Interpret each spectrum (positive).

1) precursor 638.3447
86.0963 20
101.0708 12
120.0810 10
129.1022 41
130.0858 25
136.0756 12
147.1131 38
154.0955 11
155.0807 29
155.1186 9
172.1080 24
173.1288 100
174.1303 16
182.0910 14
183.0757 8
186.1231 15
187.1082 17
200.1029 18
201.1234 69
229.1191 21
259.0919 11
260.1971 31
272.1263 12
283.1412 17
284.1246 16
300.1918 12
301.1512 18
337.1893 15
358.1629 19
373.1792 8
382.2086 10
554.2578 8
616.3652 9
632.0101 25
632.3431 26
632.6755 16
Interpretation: Small ions: 101.0708 C4H9N2O+, 86.0963 C5H12N+. Possible markers: 86.0963 (leucine or isoleucine immonium). Formula candidates: C35H48N3O8+ (score 0.08, explains 83%). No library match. Observed at 205 s.

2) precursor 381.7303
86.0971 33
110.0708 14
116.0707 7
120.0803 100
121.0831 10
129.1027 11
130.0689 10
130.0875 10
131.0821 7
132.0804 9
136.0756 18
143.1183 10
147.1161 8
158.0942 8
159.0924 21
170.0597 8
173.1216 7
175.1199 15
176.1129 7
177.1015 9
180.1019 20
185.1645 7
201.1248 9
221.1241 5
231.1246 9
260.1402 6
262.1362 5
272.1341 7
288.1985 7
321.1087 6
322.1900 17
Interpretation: Small ions: 143.1183 C7H15N2O+, 132.0804 C9H10N+, 116.0707 C5H10NO2+, 110.0708 C5H8N3+, 86.0971 C5H12N+. Possible markers: 86.0971 (leucine or isoleucine immonium). No confident formula. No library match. Observed at 207 s.

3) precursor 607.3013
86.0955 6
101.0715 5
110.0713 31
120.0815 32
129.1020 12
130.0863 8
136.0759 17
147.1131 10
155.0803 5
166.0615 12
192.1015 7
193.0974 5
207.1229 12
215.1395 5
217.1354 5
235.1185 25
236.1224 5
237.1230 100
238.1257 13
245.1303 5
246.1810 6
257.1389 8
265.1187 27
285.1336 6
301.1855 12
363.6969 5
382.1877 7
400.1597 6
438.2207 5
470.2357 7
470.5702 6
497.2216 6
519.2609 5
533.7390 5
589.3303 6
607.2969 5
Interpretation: Small ions: 130.0863 C6H12NO2+, 101.0715 C4H9N2O+. No confident formula. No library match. Observed at 200 s.

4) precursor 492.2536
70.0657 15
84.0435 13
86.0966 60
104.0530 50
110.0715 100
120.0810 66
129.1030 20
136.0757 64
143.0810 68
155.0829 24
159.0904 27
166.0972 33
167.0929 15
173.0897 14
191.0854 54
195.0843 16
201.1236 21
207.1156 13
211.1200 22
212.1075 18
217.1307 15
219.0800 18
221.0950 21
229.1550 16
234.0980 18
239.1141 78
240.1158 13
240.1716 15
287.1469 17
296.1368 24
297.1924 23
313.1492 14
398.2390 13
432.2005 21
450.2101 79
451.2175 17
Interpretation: Small ions: 166.0972 C8H12N3O+, 143.0810 C6H11N2O2+, 86.0966 C5H12N+, 84.0435 C4H6NO+, 70.0657 C4H8N+. Possible markers: 86.0966 (leucine or isoleucine immonium). No confident formula. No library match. Observed at 207 s.

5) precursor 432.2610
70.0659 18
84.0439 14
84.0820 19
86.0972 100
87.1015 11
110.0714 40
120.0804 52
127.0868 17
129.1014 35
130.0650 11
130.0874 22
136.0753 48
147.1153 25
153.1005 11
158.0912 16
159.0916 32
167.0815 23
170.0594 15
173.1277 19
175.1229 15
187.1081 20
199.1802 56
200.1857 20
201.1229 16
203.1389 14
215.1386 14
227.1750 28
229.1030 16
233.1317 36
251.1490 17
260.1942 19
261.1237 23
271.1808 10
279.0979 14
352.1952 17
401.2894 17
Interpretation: Small ions: 167.0815 C8H11N2O2+, 159.0916 C10H11N2+, 130.0650 C9H8N+, 127.0868 C6H11N2O+, 84.0439 C4H6NO+. Possible markers: 159.0916 (tryptophan immonium). No confident formula. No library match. Observed at 207 s.

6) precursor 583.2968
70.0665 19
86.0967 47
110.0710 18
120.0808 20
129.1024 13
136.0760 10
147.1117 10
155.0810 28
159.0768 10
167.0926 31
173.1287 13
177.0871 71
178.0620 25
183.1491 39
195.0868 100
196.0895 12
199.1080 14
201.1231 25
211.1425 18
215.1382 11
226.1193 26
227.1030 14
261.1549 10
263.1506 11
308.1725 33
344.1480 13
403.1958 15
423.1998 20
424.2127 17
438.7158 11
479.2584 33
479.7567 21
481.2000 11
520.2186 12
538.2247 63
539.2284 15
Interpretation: Small ions: 167.0926 C7H11N4O+, 110.0710 C5H8N3+, 86.0967 C5H12N+. Possible markers: 110.0710 (histidine immonium), 86.0967 (leucine or isoleucine immonium). No confident formula. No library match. Observed at 203 s.

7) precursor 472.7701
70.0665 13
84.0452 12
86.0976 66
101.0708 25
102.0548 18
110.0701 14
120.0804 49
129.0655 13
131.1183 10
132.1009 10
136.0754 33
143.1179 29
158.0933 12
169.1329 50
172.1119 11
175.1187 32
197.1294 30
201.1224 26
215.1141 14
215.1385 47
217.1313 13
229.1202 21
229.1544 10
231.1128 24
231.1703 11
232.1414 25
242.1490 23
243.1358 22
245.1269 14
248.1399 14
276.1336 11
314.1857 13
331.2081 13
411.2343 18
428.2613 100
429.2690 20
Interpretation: Small ions: 172.1119 C12H14N+, 143.1179 C7H15N2O+, 131.1183 C6H15N2O+, 129.0655 C5H9N2O2+, 102.0548 C4H8NO2+, 101.0708 C4H9N2O+. No confident formula. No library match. Observed at 202 s.

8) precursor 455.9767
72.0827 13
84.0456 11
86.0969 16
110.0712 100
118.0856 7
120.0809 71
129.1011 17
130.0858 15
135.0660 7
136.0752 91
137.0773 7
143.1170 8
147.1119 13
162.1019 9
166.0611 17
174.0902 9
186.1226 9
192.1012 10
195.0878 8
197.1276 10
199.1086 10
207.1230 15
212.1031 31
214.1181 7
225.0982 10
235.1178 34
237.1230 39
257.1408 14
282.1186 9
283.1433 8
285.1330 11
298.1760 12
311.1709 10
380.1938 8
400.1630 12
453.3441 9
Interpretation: Small ions: 162.1019 C9H12N3+, 118.0856 C5H12NO2+, 110.0712 C5H8N3+, 86.0969 C5H12N+. Possible markers: 110.0712 (histidine immonium), 86.0969 (leucine or isoleucine immonium). No confident formula. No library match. Observed at 202 s.

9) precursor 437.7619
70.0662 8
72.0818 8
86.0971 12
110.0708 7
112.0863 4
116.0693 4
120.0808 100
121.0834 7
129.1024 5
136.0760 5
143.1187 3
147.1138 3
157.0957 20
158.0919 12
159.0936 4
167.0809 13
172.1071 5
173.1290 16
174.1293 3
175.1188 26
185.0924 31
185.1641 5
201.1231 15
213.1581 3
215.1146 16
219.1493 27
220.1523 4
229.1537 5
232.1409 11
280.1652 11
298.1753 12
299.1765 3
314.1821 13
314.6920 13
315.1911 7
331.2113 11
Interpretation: Small ions: 158.0919 C6H12N3O2+, 110.0708 C5H8N3+, 86.0971 C5H12N+. No confident formula. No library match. Observed at 200 s.

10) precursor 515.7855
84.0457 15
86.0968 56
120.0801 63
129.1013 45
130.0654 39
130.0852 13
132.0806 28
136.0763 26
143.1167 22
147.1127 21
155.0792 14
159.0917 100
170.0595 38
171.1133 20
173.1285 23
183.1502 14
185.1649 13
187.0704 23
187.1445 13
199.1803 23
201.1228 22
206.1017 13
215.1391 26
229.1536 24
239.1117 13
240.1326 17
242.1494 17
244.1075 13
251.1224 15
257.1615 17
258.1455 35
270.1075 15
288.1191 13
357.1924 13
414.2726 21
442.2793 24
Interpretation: Small ions: 173.1285 C8H17N2O2+, 159.0917 C10H11N2+, 132.0806 C9H10N+, 130.0654 C9H8N+, 86.0968 C5H12N+. Possible markers: 159.0917 (tryptophan immonium), 130.0654 (indole methylene), 86.0968 (leucine or isoleucine immonium). No confident formula. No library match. Observed at 201 s.

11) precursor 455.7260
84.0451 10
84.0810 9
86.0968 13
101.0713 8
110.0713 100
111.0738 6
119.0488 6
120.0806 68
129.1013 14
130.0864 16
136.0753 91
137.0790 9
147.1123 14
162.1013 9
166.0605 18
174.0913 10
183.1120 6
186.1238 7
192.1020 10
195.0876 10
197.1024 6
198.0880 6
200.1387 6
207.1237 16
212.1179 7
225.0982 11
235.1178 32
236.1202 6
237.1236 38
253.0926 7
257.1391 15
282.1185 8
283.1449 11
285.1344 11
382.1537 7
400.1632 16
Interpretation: Small ions: 130.0864 C6H12NO2+, 110.0713 C5H8N3+, 101.0713 C4H9N2O+, 86.0968 C5H12N+, 84.0810 C5H10N+, 84.0451 C4H6NO+. Possible markers: 110.0713 (histidine immonium). No confident formula. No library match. Observed at 200 s.

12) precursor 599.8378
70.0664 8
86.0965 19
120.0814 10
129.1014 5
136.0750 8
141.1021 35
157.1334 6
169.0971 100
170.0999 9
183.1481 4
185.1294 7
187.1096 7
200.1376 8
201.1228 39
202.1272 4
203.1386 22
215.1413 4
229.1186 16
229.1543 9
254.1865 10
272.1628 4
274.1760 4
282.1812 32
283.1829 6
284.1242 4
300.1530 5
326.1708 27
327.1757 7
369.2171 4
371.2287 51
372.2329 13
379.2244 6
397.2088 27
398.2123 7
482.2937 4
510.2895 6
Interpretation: Small ions: 169.0971 C8H13N2O2+, 157.1334 C8H17N2O+, 141.1021 C7H13N2O+, 86.0965 C5H12N+. Possible markers: 86.0965 (leucine or isoleucine immonium). No confident formula. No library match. Observed at 199 s.

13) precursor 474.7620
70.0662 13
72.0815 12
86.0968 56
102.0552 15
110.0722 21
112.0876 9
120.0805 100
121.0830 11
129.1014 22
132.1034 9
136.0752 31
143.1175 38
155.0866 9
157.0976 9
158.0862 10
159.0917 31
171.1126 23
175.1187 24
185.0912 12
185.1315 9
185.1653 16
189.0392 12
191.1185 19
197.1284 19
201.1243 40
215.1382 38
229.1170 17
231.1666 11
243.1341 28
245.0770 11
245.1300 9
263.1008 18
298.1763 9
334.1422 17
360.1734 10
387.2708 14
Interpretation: Small ions: 171.1126 C8H15N2O2+, 159.0917 C10H11N2+, 102.0552 C4H8NO2+, 86.0968 C5H12N+, 72.0815 C4H10N+. Possible markers: 159.0917 (tryptophan immonium), 86.0968 (leucine or isoleucine immonium). No confident formula. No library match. Observed at 207 s.

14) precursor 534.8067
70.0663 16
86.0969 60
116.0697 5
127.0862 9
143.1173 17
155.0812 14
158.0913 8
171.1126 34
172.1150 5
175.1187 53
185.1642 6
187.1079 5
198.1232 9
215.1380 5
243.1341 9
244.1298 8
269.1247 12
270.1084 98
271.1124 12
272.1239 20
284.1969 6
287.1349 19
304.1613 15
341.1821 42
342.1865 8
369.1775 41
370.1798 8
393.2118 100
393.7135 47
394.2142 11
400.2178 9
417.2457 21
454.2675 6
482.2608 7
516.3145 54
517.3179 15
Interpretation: Small ions: 116.0697 C5H10NO2+, 86.0969 C5H12N+. Possible markers: 86.0969 (leucine or isoleucine immonium). No confident formula. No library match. Observed at 205 s.

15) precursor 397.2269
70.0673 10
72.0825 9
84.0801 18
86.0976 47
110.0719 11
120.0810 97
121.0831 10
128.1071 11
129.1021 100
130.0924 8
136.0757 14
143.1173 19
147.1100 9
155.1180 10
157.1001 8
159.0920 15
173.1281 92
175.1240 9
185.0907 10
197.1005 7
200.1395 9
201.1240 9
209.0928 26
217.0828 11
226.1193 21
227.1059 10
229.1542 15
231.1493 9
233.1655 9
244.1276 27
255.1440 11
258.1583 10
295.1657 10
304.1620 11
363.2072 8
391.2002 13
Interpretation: Small ions: 159.0920 C10H11N2+, 155.1180 C8H15N2O+, 128.1071 C7H14NO+, 84.0801 C5H10N+. Possible markers: 84.0801 (lysine or pipecolate immonium). Formula candidates: C19H33N4O3S+ (score 0.12, explains 76%). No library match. Observed at 202 s.

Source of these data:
Organism or sample type: Mus musculus
MS platform: impact
Run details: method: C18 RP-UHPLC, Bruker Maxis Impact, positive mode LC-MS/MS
